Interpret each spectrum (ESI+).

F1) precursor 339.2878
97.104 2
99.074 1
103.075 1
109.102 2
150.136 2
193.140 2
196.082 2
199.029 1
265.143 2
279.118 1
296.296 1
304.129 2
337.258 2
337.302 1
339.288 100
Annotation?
Ion formula probably C21H39O3+. A better scan would help confirm this. Eluted at 7.6 min.

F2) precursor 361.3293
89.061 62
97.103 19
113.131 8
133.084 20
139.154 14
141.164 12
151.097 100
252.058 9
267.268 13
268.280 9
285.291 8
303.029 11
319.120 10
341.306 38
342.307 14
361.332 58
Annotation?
The ion is C21H45O4+. A better scan would help confirm this. Eluted at 7.6 min.

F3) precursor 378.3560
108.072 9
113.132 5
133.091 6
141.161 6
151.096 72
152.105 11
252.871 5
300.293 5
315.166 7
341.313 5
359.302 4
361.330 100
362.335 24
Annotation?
C21H48NO4+; most likely C21H44O4 as [M+NH4]+. No structure assigned. A better scan would help confirm this. Eluted at 7.6 min.
Peak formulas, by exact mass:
- 361.330 C21H45O4+ (NH3 lost)
- 151.096 C6H15O4+
- 113.132 C8H17+
Chance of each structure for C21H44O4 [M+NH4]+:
- 0.41 2-[2-(2-pentadecoxyethoxy)ethoxy]ethanol, CCCCCCCCCCCCCCCOCCOCCOCCO
- 0.03 CCC(C)CCCCCCCCCCCOCCOCCOCCO (in silico)
- 0.56 not listed

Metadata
Organism or sample type: Homo sapiens
MS platform: maXis
Preparation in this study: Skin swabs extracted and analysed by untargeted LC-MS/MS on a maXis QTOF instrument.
Clinical group: healthy
Material: skin swab
Title: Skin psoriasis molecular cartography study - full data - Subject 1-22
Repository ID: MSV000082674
